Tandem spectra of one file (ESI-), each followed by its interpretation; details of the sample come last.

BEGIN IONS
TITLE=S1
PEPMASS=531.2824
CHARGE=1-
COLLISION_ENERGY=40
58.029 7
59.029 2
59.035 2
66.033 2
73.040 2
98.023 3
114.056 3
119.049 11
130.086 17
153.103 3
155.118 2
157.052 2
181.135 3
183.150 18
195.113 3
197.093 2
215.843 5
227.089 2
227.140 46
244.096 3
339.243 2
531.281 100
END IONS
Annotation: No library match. Formula candidates: C25H44N2O8P-, score 0.26. Small ions: 114.056 C5H8NO2-, 73.040 C2H5N2O-, 58.029 C2H4NO-. It comes off at 5.4 min.

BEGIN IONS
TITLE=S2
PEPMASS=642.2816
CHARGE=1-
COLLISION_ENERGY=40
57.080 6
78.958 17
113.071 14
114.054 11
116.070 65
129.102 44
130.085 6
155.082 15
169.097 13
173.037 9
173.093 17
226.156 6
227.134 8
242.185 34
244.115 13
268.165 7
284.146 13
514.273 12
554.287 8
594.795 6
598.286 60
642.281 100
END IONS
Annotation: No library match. Formula candidates: C24H44N5O15-, score 0.10. Losses from the precursor: CO2 to 598.286. Small ions: 116.070 C5H10NO2-, 113.071 C5H9N2O-. It comes off at 5.4 min.

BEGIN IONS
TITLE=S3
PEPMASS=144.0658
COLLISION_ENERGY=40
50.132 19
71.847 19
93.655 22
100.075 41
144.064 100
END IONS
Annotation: Best ion formula, uncertain: C6H10NO3-. A better scan would help confirm this. It comes off at 5.3 min.

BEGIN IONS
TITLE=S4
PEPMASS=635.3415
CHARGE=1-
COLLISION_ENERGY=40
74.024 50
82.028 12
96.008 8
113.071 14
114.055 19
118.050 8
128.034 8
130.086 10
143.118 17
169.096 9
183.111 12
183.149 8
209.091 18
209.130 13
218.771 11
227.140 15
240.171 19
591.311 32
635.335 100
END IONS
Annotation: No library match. No confident formula. Small ions: 128.034 C5H6NO3-, 118.050 C4H8NO3-, 96.008 C4H2NO2-, 74.024 C2H4NO2-. Possible markers: 74.024 (glycinate). It comes off at 5.3 min.

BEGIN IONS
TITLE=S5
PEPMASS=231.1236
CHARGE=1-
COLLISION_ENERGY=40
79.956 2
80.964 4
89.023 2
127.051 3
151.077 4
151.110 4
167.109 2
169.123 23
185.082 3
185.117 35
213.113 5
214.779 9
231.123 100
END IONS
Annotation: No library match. Formula candidates: C11H19O5-, score 0.88. If C11H19O5-: peaks explained: 213.113 C11H17O4-, 185.117 C10H17O3-, 169.123 C10H17O2-, 89.023 C3H5O3-. Losses from the precursor: H2O to 213.113, CH2O2 to 185.117. It comes off at 5.4 min.

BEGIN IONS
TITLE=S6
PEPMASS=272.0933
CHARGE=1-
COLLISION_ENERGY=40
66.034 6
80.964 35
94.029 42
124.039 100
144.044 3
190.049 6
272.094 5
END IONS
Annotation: Ion C15H14NO4-, likely [M-H]- of C15H15NO4; structure open. It comes off at 5.4 min.
Peaks:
272.094: C15H14NO4- (precursor)
190.049: C10H8NO3- (loss of C5H6O)
124.039: C6H6NO2-
94.029: C5H4NO-
66.034: C4H4N-

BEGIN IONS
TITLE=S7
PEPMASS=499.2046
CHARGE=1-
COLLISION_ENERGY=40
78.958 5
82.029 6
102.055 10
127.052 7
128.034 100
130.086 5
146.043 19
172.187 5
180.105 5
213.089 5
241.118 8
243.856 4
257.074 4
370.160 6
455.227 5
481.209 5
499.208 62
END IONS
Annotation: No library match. No confident formula. Small ions: 128.034 C5H6NO3-, 102.055 C4H8NO2-, 82.029 C4H4NO-. It comes off at 5.4 min.

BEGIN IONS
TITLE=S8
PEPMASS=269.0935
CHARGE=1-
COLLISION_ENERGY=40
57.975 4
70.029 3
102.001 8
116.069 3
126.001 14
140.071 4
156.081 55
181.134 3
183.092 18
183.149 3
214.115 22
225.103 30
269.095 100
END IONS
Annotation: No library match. No confident formula. Losses from the precursor: CO2 to 225.103, C3H2O3 to 183.092. Small ions: 156.081 C11H10N-, 70.029 C3H4NO-. It comes off at 5.4 min.

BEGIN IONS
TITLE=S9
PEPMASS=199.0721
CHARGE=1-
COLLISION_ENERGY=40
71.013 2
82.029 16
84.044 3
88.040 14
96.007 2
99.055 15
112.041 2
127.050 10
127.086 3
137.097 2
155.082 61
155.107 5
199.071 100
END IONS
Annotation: [M-H]- of C8H12N2O4; a weak lead is 2-[[(2S)-5-oxopyrrolidine-2-carbonyl]amino]propanoic acid, CC(NC(=O)C1CCC(=O)N1)C(=O)O or something close to it. It comes off at 5.4 min.
Peaks:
199.071: C8H11N2O4- (precursor)
155.082: C7H11N2O2- (loss of CO2)
127.086: C6H11N2O- (loss of C2O3)
127.050: C5H7N2O2- (loss of C3H4O2)
99.055: C4H7N2O-
88.040: C3H6NO2-
84.044: C4H6NO-
82.029: C4H4NO-
Structure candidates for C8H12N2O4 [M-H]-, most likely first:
2-[[(2S)-5-oxopyrrolidine-2-carbonyl]amino]propanoic acid, CC(NC(=O)C1CCC(=O)N1)C(=O)O (0.42)
CC(NC1=NC(C(=O)O)CC1)C(=O)O (0.03)
none of these (0.55)

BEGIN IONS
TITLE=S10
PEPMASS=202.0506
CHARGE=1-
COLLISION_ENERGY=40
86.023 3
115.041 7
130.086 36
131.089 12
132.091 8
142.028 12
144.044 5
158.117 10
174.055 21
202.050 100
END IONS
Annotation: Best ion formula, uncertain: C11H8NO3-. It comes off at 5.3 min.

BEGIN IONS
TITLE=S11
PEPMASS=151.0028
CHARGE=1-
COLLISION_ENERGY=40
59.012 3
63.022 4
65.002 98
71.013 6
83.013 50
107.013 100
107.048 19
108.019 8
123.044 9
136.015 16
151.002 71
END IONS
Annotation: Ion C7H3O4-, likely [M-H]- of C7H4O4; structure open. It comes off at 5.3 min.
Peaks:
151.002: C7H3O4- (precursor)
65.002: C4HO- (loss of C3H2O3)
63.022: C5H3- (loss of C2O4)

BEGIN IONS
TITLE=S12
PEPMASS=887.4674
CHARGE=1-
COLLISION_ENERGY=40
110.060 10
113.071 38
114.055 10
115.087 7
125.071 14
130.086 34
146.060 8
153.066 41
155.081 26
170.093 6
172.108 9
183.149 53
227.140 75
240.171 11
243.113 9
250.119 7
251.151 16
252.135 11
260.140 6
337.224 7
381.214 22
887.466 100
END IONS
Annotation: [M-H]- of C46H64N8O10; a weak lead is CCC(C)C(NC(=O)C1CCCN1C(=O)CNC(=O)C1CCCN1C(=O)C(Cc1ccccc1)NC(=O)C1CCCN1C(=O)C(Cc1ccc(O)cc1)NC(=O)C(N)C(C)C)C(=O)O or something close to it. It comes off at 5.3 min.
Peaks:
887.466: C46H63N8O10- (precursor)
227.140: C11H19N2O3-
183.149: C10H19N2O-
172.108: C7H14N3O2-
170.093: C7H12N3O2-
155.081: C7H11N2O2-
153.066: C7H9N2O2-
146.060: C9H8NO-
130.086: C6H12NO2-
125.071: C6H9N2O-
115.087: C5H11N2O-
114.055: C5H8NO2-
113.071: C5H9N2O-
110.060: C6H8NO-
Structure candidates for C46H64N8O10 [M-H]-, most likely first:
CCC(C)C(NC(=O)C1CCCN1C(=O)CNC(=O)C1CCCN1C(=O)C(Cc1ccccc1)NC(=O)C1CCCN1C(=O)C(Cc1ccc(O)cc1)NC(=O)C(N)C(C)C)C(=O)O (0.32)
CC(C)CC(NC(=O)C1CCCN1C(=O)CNC(=O)C1CCCN1C(=O)C(Cc1ccccc1)NC(=O)C1CCCN1C(=O)C(Cc1ccc(O)cc1)NC(=O)C(N)C(C)C)C(=O)O (in silico) (0.03)
none of these (0.65)

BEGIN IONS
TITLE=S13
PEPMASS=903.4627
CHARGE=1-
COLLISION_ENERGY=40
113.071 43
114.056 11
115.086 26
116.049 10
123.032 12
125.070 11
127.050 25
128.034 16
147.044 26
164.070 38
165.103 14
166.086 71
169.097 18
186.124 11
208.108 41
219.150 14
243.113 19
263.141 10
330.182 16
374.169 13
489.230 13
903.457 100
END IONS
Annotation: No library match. No confident formula. Small ions: 128.034 C5H6NO3-, 116.049 C8H6N-, 115.086 C5H11N2O-, 114.056 C5H8NO2-, 113.071 C5H9N2O-. It comes off at 5.4 min.

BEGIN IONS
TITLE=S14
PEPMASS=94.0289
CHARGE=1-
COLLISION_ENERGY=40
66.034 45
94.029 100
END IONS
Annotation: Best ion formula, uncertain: C5H4NO-. Possibly formed in the source. It comes off at 5.4 min.
Peaks:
94.029: C5H4NO- (precursor)
66.034: C4H4N- (loss of CO)

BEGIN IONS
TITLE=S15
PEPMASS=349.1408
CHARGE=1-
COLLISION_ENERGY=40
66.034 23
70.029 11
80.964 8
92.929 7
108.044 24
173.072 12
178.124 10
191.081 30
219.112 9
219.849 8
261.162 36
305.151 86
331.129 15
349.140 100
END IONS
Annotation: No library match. Formula candidates: C14H25N2O6S-, score 0.26. Losses from the precursor: H2O to 331.129. Small ions: 70.029 C3H4NO-, 66.034 C4H4N-. It comes off at 5.4 min.

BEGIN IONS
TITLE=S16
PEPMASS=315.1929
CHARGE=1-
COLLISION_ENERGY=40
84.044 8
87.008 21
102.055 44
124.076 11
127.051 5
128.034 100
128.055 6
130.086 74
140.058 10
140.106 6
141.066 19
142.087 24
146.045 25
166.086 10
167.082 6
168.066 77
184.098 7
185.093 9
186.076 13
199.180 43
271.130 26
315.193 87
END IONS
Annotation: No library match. No confident formula. Small ions: 128.034 C5H6NO3-, 102.055 C4H8NO2-, 87.008 C3H3O3-, 84.044 C4H6NO-. The spectrum may be mixed. It comes off at 5.4 min.

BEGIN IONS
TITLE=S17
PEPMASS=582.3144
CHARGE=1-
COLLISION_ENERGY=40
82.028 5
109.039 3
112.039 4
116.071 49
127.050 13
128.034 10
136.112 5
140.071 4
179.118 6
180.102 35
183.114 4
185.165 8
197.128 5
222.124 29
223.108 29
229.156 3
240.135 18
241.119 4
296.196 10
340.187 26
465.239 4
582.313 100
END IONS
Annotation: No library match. No confident formula. Small ions: 136.112 C9H14N-, 116.071 C5H10NO2-, 112.039 C5H6NO2-, 109.039 C5H5N2O-. It comes off at 5.4 min.

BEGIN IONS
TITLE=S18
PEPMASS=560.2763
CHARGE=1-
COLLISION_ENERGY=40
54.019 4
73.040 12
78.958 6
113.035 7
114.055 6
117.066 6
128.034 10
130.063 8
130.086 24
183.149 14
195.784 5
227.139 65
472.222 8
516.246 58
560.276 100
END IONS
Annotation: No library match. Formula candidates: C32H38N3O6-, score 0.08. Small ions: 73.040 C2H5N2O-. It comes off at 5.4 min.

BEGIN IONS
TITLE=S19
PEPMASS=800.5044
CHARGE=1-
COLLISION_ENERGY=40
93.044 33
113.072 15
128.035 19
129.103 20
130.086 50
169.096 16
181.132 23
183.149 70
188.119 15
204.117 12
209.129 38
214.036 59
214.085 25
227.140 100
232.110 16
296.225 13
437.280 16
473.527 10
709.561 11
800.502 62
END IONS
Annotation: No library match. No confident formula. Small ions: 128.035 C5H6NO3-, 113.072 C5H9N2O-. It comes off at 5.4 min.

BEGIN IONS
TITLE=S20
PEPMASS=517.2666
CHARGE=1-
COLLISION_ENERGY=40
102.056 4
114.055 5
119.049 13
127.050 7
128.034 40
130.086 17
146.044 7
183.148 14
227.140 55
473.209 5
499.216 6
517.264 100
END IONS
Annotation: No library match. Formula candidates: C26H37N4O7-, score 0.09. Small ions: 128.034 C5H6NO3-, 114.055 C5H8NO2-, 102.056 C4H8NO2-. It comes off at 5.4 min.

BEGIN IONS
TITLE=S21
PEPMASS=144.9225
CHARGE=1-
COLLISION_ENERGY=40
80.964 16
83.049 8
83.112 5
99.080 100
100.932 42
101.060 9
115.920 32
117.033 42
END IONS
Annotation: Reads as inorganic or metal-containing ion. A better scan would help confirm this. The spectrum may be mixed. It comes off at 5.3 min.

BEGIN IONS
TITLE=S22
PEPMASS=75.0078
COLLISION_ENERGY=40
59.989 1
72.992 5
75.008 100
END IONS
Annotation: Best ion formula, uncertain: C2H3O3-. It comes off at 5.4 min.
